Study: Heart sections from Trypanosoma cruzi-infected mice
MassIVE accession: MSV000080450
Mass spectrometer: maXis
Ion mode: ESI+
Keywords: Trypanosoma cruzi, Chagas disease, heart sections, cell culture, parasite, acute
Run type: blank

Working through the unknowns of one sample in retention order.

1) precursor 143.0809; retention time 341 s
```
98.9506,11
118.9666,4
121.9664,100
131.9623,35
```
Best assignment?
Best ion formula, uncertain: C6H11N2O2+. Some main peaks are unassigned, so the spectrum may be mixed.

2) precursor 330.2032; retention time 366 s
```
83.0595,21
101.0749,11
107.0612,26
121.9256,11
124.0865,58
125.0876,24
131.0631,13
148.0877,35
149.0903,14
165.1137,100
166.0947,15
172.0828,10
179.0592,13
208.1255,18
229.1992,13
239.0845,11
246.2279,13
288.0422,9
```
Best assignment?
Candidate ion formulas, none certain: C15H28N3O5+ (score 0.09, explains 57%). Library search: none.

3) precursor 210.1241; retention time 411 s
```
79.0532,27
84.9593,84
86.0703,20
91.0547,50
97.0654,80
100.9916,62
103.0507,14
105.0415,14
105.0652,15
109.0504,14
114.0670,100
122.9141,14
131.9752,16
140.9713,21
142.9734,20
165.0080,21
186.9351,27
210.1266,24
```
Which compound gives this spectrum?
Small ions: 91.0547 C7H7+. No confident formula. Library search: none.

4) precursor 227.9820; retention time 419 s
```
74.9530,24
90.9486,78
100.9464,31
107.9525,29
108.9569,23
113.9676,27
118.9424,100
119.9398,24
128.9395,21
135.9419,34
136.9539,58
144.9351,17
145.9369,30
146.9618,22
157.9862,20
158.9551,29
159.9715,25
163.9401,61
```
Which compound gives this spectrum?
Reads as inorganic or metal-containing ion. This scan alone may not settle the call. Confidence 0.78.
